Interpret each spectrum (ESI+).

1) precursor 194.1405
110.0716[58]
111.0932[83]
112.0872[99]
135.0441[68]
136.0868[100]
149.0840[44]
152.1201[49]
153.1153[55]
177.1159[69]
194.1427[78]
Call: Mass differences fit C2H7N to 149.0840. Low-mass fragments fit 136.0868 C7H10N3+, 112.0872 C5H10N3+. tR 431 s.

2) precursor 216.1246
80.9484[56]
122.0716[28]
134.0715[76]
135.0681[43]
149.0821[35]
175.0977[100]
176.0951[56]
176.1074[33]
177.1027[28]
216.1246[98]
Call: Tentative composition C11H14N5+. This spectrum alone may not be enough to confirm it. tR 437 s.

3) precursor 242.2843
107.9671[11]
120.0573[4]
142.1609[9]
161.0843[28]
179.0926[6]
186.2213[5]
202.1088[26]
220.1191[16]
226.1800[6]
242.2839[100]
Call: Tentative composition C16H36N+. tR 433 s.

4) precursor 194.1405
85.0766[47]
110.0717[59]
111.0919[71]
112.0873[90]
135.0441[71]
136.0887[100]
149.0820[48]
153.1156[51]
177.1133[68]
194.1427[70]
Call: Mass differences fit NH3 to 177.1133, C2H7N to 149.0820. Low-mass fragments fit 111.0919 C6H11N2+, 85.0766 C4H9N2+. tR 425 s.

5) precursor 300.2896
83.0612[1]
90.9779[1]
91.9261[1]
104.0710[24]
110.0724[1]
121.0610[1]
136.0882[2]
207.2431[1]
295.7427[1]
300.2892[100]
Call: Tentative composition C18H38NO2+. tR 430 s.
Assigned peaks: 300.2892 precursor; 104.0710 C4H10NO2+

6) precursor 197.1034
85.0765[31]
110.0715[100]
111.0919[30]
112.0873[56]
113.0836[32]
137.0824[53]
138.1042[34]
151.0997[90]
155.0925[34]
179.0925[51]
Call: C8H13N4O2+; most likely C8H12N4O2 as [M+H]+. No structure assigned. tR 420 s.
Ranked candidates for C8H12N4O2 [M+H]+: 2-acetamido-3-(1H-imidazol-5-yl)propanamide, CC(=O)NC(Cc1cnc[nH]1)C(N)=O, p=9%; N-acetyl-2-amino-3-(1H-imidazol-5-yl)propanamide, CC(=O)NC(=O)C(N)Cc1cnc[nH]1, p=6%; CC(=N)NC(Cc1cnc[nH]1)C(=O)O (in silico), p=3%; none of these, p=82%
Assigned peaks: 179.0925 C8H11N4O+ (loss of H2O); 155.0925 C6H11N4O+ (loss of C2H2O); 137.0824 C6H9N4+ (loss of C2H4O2); 112.0873 C5H10N3+ (loss of C3H3NO2); 111.0919 C6H11N2+ (loss of C2H2N2O2); 110.0715 C5H8N3+ (loss of C3H5NO2); 85.0765 C4H9N2+

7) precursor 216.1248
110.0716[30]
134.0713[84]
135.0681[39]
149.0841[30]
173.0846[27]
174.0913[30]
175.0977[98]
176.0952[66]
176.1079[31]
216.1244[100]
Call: Composition C11H14N5+; not identified further. A better scan would help confirm this. tR 425 s.

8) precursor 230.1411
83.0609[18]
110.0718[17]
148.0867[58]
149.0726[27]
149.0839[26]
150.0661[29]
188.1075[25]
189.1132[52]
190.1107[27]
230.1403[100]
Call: Tentative composition C12H16N5+. Another ion of the same compound would help confirm this. tR 438 s.

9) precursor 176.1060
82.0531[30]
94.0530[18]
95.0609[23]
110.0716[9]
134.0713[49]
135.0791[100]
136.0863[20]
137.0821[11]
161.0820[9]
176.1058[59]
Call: Low-mass fragments fit 134.0713 C7H8N3+. tR 435 s.

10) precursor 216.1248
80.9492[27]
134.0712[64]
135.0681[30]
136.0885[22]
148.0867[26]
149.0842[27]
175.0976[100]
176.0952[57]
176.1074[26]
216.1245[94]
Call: Composition C11H14N5+; not identified further. A better scan would help confirm this. tR 431 s.

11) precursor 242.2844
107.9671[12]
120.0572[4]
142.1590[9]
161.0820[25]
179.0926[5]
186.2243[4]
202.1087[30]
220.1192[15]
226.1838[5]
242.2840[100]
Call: Tentative composition C16H36N+. tR 439 s.

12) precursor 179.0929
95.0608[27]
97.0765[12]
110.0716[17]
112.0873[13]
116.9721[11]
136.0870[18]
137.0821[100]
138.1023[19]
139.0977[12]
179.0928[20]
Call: C8H11N4O+; most likely C8H10N4O as [M+H]+. No structure assigned. tR 421 s.
Assigned peaks: 179.0928 precursor; 137.0821 C6H9N4+ (loss of C2H2O); 136.0870 C7H10N3+ (loss of HNCO); 112.0873 C5H10N3+ (loss of C3HNO); 110.0716 C5H8N3+ (loss of C3H3NO); 97.0765 C5H9N2+ (loss of C3H2N2O); 95.0608 C5H7N2+ (loss of C3H4N2O)

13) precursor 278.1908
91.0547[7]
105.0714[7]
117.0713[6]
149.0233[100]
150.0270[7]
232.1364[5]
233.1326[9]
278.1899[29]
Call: Composition C20H24N+; not identified further. Some main peaks are unassigned, so the spectrum may be mixed. tR 435 s.

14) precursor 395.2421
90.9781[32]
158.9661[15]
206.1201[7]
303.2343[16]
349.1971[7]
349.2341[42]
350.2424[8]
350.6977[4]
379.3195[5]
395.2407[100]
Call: Tentative composition C20H36NaO6+. tR 428 s.

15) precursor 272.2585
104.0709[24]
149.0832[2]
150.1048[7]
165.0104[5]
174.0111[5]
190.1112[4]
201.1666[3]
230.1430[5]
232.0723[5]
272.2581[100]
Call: Low-mass fragments fit 104.0709 C4H10NO2+. Formula candidates: C16H34NO2+ 0.17. tR 424 s.

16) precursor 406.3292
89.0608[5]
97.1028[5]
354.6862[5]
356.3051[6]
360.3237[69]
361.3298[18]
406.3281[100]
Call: Tentative composition C23H45NNaO3+. A better scan would help confirm this. tR 428 s.
Ranked candidates for C23H45NO3 [M+Na]+: 11-(dodecanoylamino)undecanoic acid, CCCCCCCCCCCC(=O)NCCCCCCCCCCC(=O)O, p=7%; none of these, p=93%
Assigned peaks: 406.3281 precursor; 360.3237 C22H43NNaO+ (loss of CH2O2)

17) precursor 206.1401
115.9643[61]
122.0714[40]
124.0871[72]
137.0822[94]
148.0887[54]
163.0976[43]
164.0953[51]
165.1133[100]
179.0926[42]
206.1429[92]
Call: Formula candidates: C10H16N5+ 0.57. If C10H16N5+: peaks explained: 165.1133 C8H13N4+, 163.0976 C8H11N4+, 137.0822 C6H9N4+, 124.0871 C6H10N3+, 122.0714 C6H8N3+. tR 434 s.

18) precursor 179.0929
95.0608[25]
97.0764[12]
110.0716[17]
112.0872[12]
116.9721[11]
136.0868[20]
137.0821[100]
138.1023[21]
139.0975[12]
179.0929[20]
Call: C8H11N4O+; most likely C8H10N4O as [M+H]+. No structure assigned. tR 438 s.
Assigned peaks: 179.0929 precursor; 137.0821 C6H9N4+ (loss of C2H2O); 136.0868 C7H10N3+ (loss of HNCO); 112.0872 C5H10N3+ (loss of C3HNO); 110.0716 C5H8N3+ (loss of C3H3NO); 97.0764 C5H9N2+ (loss of C3H2N2O); 95.0608 C5H7N2+ (loss of C3H4N2O)

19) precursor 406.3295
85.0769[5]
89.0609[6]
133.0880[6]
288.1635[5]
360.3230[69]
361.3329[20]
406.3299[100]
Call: Tentative composition C23H45NNaO3+. A better scan would help confirm this. tR 433 s.
Ranked candidates for C23H45NO3 [M+Na]+: Serinolamide A, CCCCCCCCCCCCCC=CCCC(=O)N(C)C(CO)COC, p=19%; 11-(dodecanoylamino)undecanoic acid, CCCCCCCCCCCC(=O)NCCCCCCCCCCC(=O)O, p=3%; none of these, p=78%
Assigned peaks: 406.3299 precursor; 360.3230 C22H43NNaO+ (loss of CH2O2)

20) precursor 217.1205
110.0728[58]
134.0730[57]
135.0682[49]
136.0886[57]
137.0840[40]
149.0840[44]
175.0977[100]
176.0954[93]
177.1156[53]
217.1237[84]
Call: Not annotated. tR 431 s.

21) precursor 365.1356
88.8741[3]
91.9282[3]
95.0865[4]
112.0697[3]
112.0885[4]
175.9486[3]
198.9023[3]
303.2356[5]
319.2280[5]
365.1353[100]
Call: Composition C20H22NaO5+; not identified further. Another ion of the same compound would help confirm this. tR 421 s.

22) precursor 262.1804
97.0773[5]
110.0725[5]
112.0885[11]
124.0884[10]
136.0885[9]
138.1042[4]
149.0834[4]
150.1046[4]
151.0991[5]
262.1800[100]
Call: Tentative composition C16H24NO2+. tR 431 s.
Assigned peaks: 262.1800 precursor; 151.0991 C9H13NO+•; 150.1046 C10H14O+•; 149.0834 C9H11NO+•; 136.0885 C9H12O+•

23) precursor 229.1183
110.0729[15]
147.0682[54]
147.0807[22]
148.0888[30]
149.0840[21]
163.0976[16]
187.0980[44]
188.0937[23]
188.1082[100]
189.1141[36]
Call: Tentative composition C11H13N6+. This spectrum alone may not be enough to confirm it. Some main peaks are unassigned, so the spectrum may be mixed. tR 429 s.

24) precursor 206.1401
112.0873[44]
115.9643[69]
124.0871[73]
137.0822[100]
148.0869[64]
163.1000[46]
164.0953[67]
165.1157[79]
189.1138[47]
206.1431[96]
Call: Mass differences fit NH3 to 189.1138. Low-mass fragments fit 148.0869 C8H10N3+, 124.0871 C6H10N3+. tR 423 s.

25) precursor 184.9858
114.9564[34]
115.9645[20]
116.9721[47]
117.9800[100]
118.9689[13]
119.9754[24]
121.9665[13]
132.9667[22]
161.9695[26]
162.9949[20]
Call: Reads as inorganic or metal-containing ion. tR 427 s.

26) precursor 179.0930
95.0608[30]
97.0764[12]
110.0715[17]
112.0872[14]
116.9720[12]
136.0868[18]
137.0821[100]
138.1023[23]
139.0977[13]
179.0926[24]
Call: C8H11N4O+; most likely C8H10N4O as [M+H]+. No structure assigned. tR 427 s.
Assigned peaks: 179.0926 precursor; 137.0821 C6H9N4+ (loss of C2H2O); 136.0868 C7H10N3+ (loss of HNCO); 112.0872 C5H10N3+ (loss of C3HNO); 110.0715 C5H8N3+ (loss of C3H3NO); 97.0764 C5H9N2+ (loss of C3H2N2O); 95.0608 C5H7N2+ (loss of C3H4N2O)

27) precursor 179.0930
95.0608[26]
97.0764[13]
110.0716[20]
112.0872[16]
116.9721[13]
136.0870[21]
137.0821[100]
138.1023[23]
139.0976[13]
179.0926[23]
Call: C8H11N4O+; most likely C8H10N4O as [M+H]+. No structure assigned. tR 432 s.
Assigned peaks: 179.0926 precursor; 137.0821 C6H9N4+ (loss of C2H2O); 136.0870 C7H10N3+ (loss of HNCO); 112.0872 C5H10N3+ (loss of C3HNO); 110.0716 C5H8N3+ (loss of C3H3NO); 97.0764 C5H9N2+ (loss of C3H2N2O); 95.0608 C5H7N2+ (loss of C3H4N2O)

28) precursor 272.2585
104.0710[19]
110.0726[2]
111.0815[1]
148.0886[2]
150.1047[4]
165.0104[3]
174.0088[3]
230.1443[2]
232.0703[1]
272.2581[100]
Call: Low-mass fragments fit 104.0710 C4H10NO2+. Formula candidates: C16H34NO2+ 0.41. tR 436 s.

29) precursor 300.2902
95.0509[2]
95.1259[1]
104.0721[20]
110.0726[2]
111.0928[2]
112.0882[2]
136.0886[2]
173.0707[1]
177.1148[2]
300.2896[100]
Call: Tentative composition C18H38NO2+. tR 424 s.

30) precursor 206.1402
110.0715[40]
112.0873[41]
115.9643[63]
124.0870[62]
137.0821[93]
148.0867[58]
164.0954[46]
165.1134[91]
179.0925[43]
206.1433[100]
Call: Low-mass fragments fit 148.0867 C8H10N3+, 124.0870 C6H10N3+, 110.0715 C5H8N3+. Possible markers: 110.0715 (histidine immonium). tR 429 s.

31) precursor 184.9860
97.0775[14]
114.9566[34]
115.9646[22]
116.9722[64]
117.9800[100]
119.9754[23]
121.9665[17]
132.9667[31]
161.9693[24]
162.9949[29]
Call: Reads as inorganic or metal-containing ion. tR 433 s.

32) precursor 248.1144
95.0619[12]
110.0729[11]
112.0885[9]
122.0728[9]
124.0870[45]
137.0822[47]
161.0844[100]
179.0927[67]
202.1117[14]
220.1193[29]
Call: Tentative composition C11H14N5O2+. tR 426 s.
Assigned peaks: 220.1193 C10H14N5O+ (loss of CO); 179.0927 C8H11N4O+ (loss of C3H3NO); 137.0822 C6H9N4+; 124.0870 C6H10N3+

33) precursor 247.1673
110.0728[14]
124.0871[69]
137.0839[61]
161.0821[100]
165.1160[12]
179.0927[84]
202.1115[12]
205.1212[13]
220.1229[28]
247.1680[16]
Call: Tentative composition C12H19N6+. Another ion of the same compound would help confirm this. Some main peaks are unassigned, so the spectrum may be mixed. tR 437 s.

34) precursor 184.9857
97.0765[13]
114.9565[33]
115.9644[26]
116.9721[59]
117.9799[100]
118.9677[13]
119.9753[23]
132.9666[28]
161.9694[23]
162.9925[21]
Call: Reads as inorganic or metal-containing ion. tR 422 s.

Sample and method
Organism or sample type: Homo sapiens
Acquired on: Q Exactive
Preparation in this study: Prewashed swabs wetted with 50% ethanol; extracts analyzed by data dependent LC-MS/MS on a Q Exactive.
Extract: 50% ethanol swab
Material: skin and surface swab
Data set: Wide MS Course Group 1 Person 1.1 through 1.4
